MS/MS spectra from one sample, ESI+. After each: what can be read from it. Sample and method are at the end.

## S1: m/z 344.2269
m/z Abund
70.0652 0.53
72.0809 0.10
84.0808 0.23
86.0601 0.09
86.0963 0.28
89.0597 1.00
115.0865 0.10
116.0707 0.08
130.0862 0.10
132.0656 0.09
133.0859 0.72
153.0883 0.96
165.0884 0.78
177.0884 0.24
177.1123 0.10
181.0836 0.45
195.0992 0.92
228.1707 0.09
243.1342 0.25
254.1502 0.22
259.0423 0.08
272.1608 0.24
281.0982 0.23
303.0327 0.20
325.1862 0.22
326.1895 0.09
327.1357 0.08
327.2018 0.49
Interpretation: Ion formula probably C14H34NO8+. This spectrum alone may not be enough to confirm it. Retention 193 s.

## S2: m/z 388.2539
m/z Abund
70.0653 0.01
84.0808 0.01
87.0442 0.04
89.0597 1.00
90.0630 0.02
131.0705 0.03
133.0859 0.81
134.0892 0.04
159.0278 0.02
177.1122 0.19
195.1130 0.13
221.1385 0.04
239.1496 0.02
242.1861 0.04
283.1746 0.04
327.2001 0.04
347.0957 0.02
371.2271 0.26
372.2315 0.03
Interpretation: [M+NH4]+ of C16H34O9, probably Octaethylene glycol, OCCOCCOCCOCCOCCOCCOCCOCCO. Class: Organooxygen compounds. Estimated probability 0.90. Retention 194 s.
Annotated peaks: 89.0597: C4H9O2+ | 133.0859: C6H13O3+ | 177.1122: C8H17O4+ | 327.2001: C14H31O8+ loss of C2H7NO | 371.2271: C16H35O9+ loss of NH3
Possible structures for C16H34O9 [M+NH4]+ (probability): 90% Octaethylene glycol, OCCOCCOCCOCCOCCOCCOCCOCCO | 10% none of these

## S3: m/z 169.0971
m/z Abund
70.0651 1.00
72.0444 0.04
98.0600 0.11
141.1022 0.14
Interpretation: Likely formula C8H12N2O2 ([M+H]+, ion C8H13N2O2+). Class: Carboxylic acids and derivatives. Estimated probability 0.88. Retention 195 s.
Annotated peaks: 70.0651: C4H8N+ loss of C4H5NO2 | 98.0600: C5H8NO+ loss of C3H5NO | 141.1022: C7H13N2O+ loss of CO
Possible structures for C8H12N2O2 [M+H]+ (probability): 55% Cyclo(-Ala-Pro), CC1N=C(O)C2CCCN2C1=O | 45% none of these

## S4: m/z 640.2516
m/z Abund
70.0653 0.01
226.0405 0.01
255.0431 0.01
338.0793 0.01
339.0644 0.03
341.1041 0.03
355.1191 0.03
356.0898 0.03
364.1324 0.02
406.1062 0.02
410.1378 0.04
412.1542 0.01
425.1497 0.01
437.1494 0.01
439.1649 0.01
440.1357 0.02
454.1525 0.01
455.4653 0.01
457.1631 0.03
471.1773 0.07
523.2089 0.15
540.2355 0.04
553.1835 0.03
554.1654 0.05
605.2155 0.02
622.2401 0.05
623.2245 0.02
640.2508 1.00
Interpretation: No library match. No formula scored well. Neutral losses: NH3 to 623.2245, H2O to 622.2401, H2O + NH3 to 605.2155. By mass alone: 70.0653 C4H8N+. Retention 195 s.

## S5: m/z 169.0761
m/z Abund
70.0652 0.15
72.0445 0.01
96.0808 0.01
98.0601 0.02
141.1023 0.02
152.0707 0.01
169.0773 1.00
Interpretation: The ion is C11H9N2+. Retention 195 s.

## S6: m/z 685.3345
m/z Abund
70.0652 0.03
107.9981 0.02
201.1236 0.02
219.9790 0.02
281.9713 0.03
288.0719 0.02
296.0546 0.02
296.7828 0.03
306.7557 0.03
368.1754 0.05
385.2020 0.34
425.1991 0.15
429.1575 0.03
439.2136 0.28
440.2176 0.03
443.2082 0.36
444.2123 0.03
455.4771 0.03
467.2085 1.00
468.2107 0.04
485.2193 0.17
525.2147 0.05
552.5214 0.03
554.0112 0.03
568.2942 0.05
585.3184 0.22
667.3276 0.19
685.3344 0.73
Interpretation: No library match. No formula scored well. Retention 197 s.

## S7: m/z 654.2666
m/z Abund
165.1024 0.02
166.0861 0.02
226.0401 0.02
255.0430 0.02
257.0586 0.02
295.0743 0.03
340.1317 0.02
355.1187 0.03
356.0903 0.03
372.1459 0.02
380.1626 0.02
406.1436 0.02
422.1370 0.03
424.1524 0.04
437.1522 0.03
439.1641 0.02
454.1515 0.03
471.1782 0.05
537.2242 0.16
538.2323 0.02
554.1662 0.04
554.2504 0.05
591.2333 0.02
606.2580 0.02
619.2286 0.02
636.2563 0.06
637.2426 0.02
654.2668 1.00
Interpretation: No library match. Ranked ion formulas (unconfirmed): C34H36N7O7+ (score 0.35, explains 100%); C34H44N3O6S2+ (score 0.15, explains 100%). Neutral losses: H2O to 636.2563, H2O + NH3 to 619.2286. By mass alone: 165.1024 C9H13N2O+. Retention 197 s.

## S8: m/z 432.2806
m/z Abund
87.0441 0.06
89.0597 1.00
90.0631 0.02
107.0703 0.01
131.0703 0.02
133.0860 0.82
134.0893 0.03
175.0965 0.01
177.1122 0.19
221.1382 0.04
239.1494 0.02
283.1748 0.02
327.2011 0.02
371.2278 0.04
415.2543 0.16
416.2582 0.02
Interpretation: [M+NH4]+ of C18H38O10, probably Nonaethylene glycol, OCCOCCOCCOCCOCCOCCOCCOCCOCCO. Class: Organooxygen compounds. Estimated probability 0.88. Retention 199 s.
Annotated peaks: 87.0441: C4H7O2+ | 89.0597: C4H9O2+ | 133.0860: C6H13O3+ | 177.1122: C8H17O4+ | 415.2543: C18H39O10+ loss of NH3
Possible structures for C18H38O10 [M+NH4]+ (probability): 88% Nonaethylene glycol, OCCOCCOCCOCCOCCOCCOCCOCCOCCO | 12% none of these

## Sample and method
Source: Micromonospora chokoriensis
Mass spectrometer: Q Exactive
Run details: extract: Bligh and Dyer extraction, lower layer, methanol reconstituted; method: Q Exactive; medium: A1 agar
Study: Micromonospora DesFerrioxamines
MassIVE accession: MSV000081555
